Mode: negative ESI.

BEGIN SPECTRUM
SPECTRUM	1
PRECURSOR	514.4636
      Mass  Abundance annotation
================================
  106.0419         17
  125.0225         39
  136.0818         14
  279.2296         14
  347.7167          5
  368.3824          5
  391.3673         10
  394.3628          9
  394.4031        203 C26H52NO-
  395.4138         65
  396.4158         78
  399.3926         10
  484.3999          8
  484.6560          7
  514.4647        999 precursor
END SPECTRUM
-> [M-H]- of C34H61NO2; a weak lead is N-[2-(4-hydroxyphenyl)ethyl]hexacosanamide, CCCCCCCCCCCCCCCCCCCCCCCCCC(=O)NCCc1ccc(O)cc1 or something close to it. Class: Phenols. RT = 271 s Collision energy 20.
Chance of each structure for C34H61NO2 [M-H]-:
66% N-[2-(4-hydroxyphenyl)ethyl]hexacosanamide, CCCCCCCCCCCCCCCCCCCCCCCCCC(=O)NCCc1ccc(O)cc1
34% other

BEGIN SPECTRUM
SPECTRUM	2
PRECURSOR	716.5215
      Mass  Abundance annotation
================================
  140.0138         19
  196.0437         37
  255.2145        179
  255.2374        449
  256.2415        139
  257.2318         29
  279.2528         11
  281.2501        999 C18H33O2-
  282.2537        221
  452.2758         82 C21H43NO7P-
  453.2760         15
  454.2863         12
  571.4051         11
  716.5279        196 precursor
END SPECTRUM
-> Tentatively the lipid PE 34:1 (C39H76NO8P, [M-H]-). RT = 271 s Collision energy 20.

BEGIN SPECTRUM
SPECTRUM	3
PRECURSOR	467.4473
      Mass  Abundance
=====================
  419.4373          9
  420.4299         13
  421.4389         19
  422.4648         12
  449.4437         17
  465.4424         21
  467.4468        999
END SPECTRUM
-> Ion formula probably C30H59O3-. RT = 260 s Collision energy 20.

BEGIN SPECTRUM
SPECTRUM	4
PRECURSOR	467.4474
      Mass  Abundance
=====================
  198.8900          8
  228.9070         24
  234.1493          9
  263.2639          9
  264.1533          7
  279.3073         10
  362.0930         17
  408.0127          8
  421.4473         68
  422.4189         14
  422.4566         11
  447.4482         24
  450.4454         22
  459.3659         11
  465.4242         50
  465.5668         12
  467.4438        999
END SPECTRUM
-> Ion formula probably C30H59O3-. RT = 261 s Collision energy 20.

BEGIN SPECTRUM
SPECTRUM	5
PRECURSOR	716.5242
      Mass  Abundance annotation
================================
  140.0086         12
  140.0155         37
  196.0401         29
  239.1098         11
  255.2310        310 C16H31O2-
  256.2164         11
  256.2406         61
  257.2390         23
  281.2464        999 C18H33O2-
  282.2541        169
  283.2609         21
  452.2739         35
  716.5141        178
END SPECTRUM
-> Tentatively the lipid PE 34:1 (C39H76NO8P, [M-H]-). RT = 268 s Collision energy 20.

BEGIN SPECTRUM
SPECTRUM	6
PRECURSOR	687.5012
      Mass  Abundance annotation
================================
  197.0564         16
  255.2380        303
  256.2472         29
  257.2455         11
  280.2360         31
  281.2118         36
  281.2487        999 C18H33O2-
  281.3169         24
  282.2491        191
  423.2467         15
  423.2774         18
  424.2568         22
  431.2559         11
  687.5078        196
END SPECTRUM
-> [M-H]- of C38H73O8P; a weak lead is CCCCCCC=CCCCCCCCCCC(=O)OC(COC(=O)CCCCCCCCCCCCCCC)COP(=O)(O)OC or something close to it. Class: Glycerophospholipids. RT = 259 s Collision energy 20.
Chance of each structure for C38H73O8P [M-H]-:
58% CCCCCCC=CCCCCCCCCCC(=O)OC(COC(=O)CCCCCCCCCCCCCCC)COP(=O)(O)OC
5% CCCCCCCCC=CCCCCCCCC(=O)OCC(COP(=O)(O)OC)OC(=O)CCCCCCCCCCCCCCC (in silico)
37% other

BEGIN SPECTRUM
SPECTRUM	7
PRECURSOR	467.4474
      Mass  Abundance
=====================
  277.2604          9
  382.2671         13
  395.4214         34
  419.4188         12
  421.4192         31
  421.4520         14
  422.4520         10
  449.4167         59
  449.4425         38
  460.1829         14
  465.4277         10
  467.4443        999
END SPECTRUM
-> Ion formula probably C30H59O3-. RT = 262 s Collision energy 20.

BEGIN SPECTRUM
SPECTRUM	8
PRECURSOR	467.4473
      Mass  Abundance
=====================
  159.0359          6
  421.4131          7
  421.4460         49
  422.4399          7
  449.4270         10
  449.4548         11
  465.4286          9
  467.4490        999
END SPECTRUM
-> Ion formula probably C30H59O3-. RT = 261 s Collision energy 20.

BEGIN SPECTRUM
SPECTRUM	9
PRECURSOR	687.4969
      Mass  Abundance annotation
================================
  110.9875         20
  168.0092         11
  255.2325        255 C16H31O2-
  256.2329         56
  256.2543         12
  256.3158         13
  279.2299         20
  280.2337         42
  281.2497        999 C18H33O2-
  281.3511         27
  282.2299         37
  282.2560        209
  283.2591         15
  423.2752         32
  687.4978        196 precursor
END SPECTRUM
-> [M-H]- of C38H73O8P; a weak lead is CCCCCCC=CCCCCCCCCCC(=O)OC(COC(=O)CCCCCCCCCCCCCCC)COP(=O)(O)OC or something close to it. Class: Glycerophospholipids. RT = 255 s Collision energy 20.
Chance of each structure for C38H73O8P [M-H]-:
57% CCCCCCC=CCCCCCCCCCC(=O)OC(COC(=O)CCCCCCCCCCCCCCC)COP(=O)(O)OC
5% CCCCCCCCC=CCCCCCCCC(=O)OCC(COP(=O)(O)OC)OC(=O)CCCCCCCCCCCCCCC (in silico)
38% other

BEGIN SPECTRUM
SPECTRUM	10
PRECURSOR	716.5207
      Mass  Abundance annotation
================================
  140.0105         29
  196.0405         41
  255.2365        342
  256.2200         22
  256.2392         31
  281.2493        999 C18H33O2-
  282.2505        133
  435.2692         14
  452.2867         32
  478.2858         11
  716.5260        286 precursor
END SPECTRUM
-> Tentatively the lipid PE 34:1 (C39H76NO8P, [M-H]-). RT = 267 s Collision energy 20.

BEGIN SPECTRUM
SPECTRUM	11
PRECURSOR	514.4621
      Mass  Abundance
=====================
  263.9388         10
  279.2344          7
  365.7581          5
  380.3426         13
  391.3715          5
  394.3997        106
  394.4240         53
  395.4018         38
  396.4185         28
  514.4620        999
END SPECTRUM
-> The ion is C34H60NO2-. A better scan would help confirm this. RT = 273 s Collision energy 20.

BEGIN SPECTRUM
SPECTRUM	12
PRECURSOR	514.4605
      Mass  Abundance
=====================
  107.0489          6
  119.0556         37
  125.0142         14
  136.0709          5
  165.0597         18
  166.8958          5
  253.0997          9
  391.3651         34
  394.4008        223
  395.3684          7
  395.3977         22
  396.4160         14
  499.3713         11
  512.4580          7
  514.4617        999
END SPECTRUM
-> The ion is C34H60NO2-. A better scan would help confirm this. RT = 270 s Collision energy 20.

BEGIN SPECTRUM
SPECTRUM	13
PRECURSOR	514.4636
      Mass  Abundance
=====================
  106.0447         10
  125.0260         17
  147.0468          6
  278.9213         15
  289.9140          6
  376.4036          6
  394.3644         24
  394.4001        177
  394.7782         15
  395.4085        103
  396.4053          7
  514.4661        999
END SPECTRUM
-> Ion formula probably C34H60NO2-. A better scan would help confirm this. RT = 272 s Collision energy 20.

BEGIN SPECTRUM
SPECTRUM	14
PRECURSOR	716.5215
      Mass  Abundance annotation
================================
  140.0126         72 C2H7NO4P-
  196.0393         11
  196.0503         13
  206.0004         20
  255.2296        326
  256.2410         85
  280.2525         11
  281.2492        999 C18H33O2-
  282.2281         45
  282.2524        214
  283.2594         29
  453.2937         20
  478.3045         16
  716.5316        364
END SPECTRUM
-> Tentatively the lipid PE 34:1 (C39H76NO8P, [M-H]-). RT = 270 s Collision energy 20.

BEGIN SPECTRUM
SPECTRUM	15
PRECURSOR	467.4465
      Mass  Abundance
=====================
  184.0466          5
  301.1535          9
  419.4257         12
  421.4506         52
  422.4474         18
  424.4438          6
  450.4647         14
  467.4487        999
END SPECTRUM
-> Ion formula probably C30H59O3-. A better scan would help confirm this. RT = 259 s Collision energy 20.

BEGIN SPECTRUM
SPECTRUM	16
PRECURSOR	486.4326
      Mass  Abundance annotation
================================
  106.0421         16
  119.0546          7
  253.2110          6
  300.3269         23 C19H42NO-
  366.3738        204 C24H48NO-
  367.3654         14
  367.3859         40
  368.3814          8
  478.1448         16
  486.4326        999 precursor
END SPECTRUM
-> [M-H]- of C32H57NO2; a weak lead is N-Tetracosanoyltyramine, CCCCCCCCCCCCCCCCCCCCCCCC(=O)NCCc1ccc(O)cc1 or something close to it. Class: Phenols. RT = 247 s Collision energy 20.
Chance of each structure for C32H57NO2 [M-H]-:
36% N-Tetracosanoyltyramine, CCCCCCCCCCCCCCCCCCCCCCCC(=O)NCCc1ccc(O)cc1
64% other

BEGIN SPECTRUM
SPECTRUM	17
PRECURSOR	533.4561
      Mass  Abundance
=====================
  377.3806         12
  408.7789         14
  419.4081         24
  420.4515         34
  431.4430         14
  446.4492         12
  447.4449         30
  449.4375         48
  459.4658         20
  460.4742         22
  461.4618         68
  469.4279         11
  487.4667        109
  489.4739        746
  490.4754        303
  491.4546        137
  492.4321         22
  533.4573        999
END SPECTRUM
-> Ion formula probably C34H61O4-. A better scan would help confirm this. RT = 252 s Collision energy 20.

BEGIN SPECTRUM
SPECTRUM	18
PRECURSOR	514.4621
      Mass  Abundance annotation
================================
  223.9467          7
  291.8774          9
  377.4209          8
  394.3743         54
  394.4034        134 C26H52NO-
  395.4046         41
  395.4255         23 C27H55O-
  396.3933          7
  397.4030         31 C26H53O2-
  400.3180          5
  514.4614        999 precursor
END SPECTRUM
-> [M-H]- of C34H61NO2; probably N-[2-(4-hydroxyphenyl)ethyl]hexacosanamide, CCCCCCCCCCCCCCCCCCCCCCCCCC(=O)NCCc1ccc(O)cc1 or a near isomer. RT = 273 s Collision energy 20.
Chance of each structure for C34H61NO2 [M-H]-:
75% N-[2-(4-hydroxyphenyl)ethyl]hexacosanamide, CCCCCCCCCCCCCCCCCCCCCCCCCC(=O)NCCc1ccc(O)cc1
25% other

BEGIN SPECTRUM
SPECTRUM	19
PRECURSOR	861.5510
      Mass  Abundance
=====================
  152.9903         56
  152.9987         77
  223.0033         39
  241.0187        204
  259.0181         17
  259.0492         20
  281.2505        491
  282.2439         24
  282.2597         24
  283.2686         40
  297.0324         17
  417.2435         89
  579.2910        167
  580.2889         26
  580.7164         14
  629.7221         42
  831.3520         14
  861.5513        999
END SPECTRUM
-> The ion is C45H82O13P-. RT = 247 s Collision energy 20.

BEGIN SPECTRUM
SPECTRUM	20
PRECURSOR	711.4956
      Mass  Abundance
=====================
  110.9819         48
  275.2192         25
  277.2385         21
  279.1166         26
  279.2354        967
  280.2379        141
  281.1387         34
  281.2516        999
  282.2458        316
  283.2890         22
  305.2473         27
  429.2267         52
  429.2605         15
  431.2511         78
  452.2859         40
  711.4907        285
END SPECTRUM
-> The ion is C40H72O8P-. A better scan would help confirm this. RT = 248 s Collision energy 20.

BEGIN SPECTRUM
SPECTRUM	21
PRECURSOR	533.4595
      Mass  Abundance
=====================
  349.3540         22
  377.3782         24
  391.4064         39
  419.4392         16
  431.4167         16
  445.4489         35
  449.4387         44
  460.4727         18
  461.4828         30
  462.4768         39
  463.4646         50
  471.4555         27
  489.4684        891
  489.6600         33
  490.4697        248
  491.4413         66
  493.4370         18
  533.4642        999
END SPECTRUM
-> Neutral losses: CO2 to 489.4684. Formula candidates: C34H61O4- (33% of fragment height). RT = 254 s Collision energy 20.

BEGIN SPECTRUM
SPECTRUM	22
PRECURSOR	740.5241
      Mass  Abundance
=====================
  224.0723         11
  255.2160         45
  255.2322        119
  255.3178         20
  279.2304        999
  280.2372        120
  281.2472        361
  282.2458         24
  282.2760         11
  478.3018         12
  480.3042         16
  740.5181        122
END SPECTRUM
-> The ion is C41H75NO8P-. A better scan would help confirm this. RT = 258 s Collision energy 20.

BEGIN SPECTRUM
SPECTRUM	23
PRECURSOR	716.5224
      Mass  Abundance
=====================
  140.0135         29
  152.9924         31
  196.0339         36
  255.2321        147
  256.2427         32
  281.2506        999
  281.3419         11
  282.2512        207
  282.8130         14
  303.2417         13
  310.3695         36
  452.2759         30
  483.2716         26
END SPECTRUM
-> The ion is C39H75NO8P-. A better scan would help confirm this. RT = 272 s Collision energy 20.

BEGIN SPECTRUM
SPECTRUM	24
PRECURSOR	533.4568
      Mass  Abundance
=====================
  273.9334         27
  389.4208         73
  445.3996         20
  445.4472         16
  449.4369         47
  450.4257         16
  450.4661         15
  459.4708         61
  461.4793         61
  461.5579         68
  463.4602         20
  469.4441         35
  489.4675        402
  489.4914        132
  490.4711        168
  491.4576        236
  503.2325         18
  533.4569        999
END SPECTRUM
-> Ion formula probably C34H61O4-. RT = 255 s Collision energy 20.

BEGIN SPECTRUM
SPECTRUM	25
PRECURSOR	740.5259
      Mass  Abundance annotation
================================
  140.0091         12
  196.0322         18
  196.0483         15
  214.0518         12
  255.2280        215
  256.2343         23
  279.2327        999 C18H31O2-
  279.3099         19
  280.2380        182
  281.2513        297
  282.2509         76
  462.3029         12
  471.5316         60
  480.3034         34
  716.8312         20
  740.5247        224 precursor
END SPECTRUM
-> C41H75NO8P-; most likely C41H76NO8P as [M-H]-. No structure assigned. Class: Glycerophospholipids. A better scan would help confirm this. RT = 259 s Collision energy 20.

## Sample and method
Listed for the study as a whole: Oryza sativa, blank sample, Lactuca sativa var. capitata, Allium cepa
Mass spectrometer: Waters Xevo G2 Q-Tof
This injection: tissue: flower bud, flower; organism: Glehnia littoralis
Data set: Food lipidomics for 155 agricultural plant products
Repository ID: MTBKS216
